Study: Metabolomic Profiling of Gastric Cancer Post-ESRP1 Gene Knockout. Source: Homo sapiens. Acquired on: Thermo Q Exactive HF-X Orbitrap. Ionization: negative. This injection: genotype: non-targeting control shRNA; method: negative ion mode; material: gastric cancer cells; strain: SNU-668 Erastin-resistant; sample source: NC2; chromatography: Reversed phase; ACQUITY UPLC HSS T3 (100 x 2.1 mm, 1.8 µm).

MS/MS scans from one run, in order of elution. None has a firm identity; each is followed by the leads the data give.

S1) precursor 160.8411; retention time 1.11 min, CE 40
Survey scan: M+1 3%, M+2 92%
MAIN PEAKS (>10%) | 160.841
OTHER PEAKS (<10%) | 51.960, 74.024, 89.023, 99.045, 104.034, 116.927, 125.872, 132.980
Likely inorganic or metal-containing ion. This scan alone may not settle the call. (p = 0.78)

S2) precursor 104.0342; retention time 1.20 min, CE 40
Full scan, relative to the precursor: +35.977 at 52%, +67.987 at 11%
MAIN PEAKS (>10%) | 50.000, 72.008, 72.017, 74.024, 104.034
Ion C3H6NO3-, likely [M-H]- of C3H7NO3; structure open. (p = 0.89).
Candidates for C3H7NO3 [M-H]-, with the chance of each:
15% SERINE, NC(CO)C(=O)O
4% 2,3-dihydroxypropanamide, NC(=O)C(O)CO
81% other
Peak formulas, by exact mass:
72.008 = C2H2NO2-
74.024 = C2H4NO2-
104.034 = C3H6NO3- (precursor)

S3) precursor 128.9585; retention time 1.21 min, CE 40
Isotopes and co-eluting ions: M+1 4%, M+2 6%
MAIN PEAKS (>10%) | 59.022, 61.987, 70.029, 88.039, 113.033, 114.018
Ion formula probably C3HN2S2-. This scan alone may not settle the call. Some main peaks are unassigned, so the spectrum may be mixed.
